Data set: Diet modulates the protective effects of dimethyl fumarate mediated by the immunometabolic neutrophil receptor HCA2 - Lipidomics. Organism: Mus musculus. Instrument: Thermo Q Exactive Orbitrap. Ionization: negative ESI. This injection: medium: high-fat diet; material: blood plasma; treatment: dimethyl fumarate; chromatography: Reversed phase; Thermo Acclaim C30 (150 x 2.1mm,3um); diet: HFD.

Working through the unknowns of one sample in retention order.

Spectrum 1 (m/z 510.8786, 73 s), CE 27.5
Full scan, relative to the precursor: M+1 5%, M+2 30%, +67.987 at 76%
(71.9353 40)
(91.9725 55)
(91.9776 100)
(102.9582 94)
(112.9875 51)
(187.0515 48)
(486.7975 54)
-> Reads as inorganic or metal-containing ion.

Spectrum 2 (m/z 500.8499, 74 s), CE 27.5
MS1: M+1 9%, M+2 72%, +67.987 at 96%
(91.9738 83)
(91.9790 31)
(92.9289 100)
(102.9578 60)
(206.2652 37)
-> Reads as inorganic or metal-containing ion.

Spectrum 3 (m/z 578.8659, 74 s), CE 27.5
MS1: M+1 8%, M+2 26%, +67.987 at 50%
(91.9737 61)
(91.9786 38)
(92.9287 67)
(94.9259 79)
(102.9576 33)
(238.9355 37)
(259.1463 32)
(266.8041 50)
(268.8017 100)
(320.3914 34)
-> Reads as inorganic or metal-containing ion.
